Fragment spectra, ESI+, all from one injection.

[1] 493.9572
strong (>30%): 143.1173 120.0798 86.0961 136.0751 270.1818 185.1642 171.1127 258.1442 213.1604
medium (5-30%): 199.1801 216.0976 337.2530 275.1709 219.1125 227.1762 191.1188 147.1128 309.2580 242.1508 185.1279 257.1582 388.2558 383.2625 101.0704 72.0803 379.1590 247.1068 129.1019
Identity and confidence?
Small ions: 101.0704 C4H9N2O+, 86.0961 C5H12N+, 72.0803 C4H10N+. Formula: undetermined. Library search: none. Retention 276 s.

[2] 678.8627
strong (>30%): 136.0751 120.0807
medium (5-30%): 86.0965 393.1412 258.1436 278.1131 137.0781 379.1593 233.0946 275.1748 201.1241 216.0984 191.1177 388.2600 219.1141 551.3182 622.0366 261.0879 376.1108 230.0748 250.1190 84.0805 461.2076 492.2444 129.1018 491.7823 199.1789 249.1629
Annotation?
Small ions: 86.0965 C5H12N+, 84.0805 C5H10N+. Formula: undetermined. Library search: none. Retention 328 s.

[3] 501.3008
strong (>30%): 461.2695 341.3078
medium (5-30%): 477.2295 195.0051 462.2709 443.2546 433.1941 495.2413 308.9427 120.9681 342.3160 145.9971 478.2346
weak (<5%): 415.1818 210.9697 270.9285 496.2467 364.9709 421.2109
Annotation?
Formula candidates: C26H46O7P+ (score 0.08, explains 61%). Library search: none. Retention 424 s.

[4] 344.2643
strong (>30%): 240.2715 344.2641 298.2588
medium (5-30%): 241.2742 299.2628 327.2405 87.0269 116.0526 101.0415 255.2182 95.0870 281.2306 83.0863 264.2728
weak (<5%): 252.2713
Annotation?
Likely formula C19H37NO2S ([M+H]+, ion C19H38NO2S+). Retention 447 s.

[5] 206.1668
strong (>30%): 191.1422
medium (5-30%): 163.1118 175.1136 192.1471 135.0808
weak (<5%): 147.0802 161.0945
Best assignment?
Formula candidates: C12H20N3+ (score 0.08, explains 78%). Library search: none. Retention 606 s.

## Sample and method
Species: Mus musculus
Acquired on: impact
Method: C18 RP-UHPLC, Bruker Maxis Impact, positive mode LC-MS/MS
Keywords: GNPS, Metabolomics, mus musculus
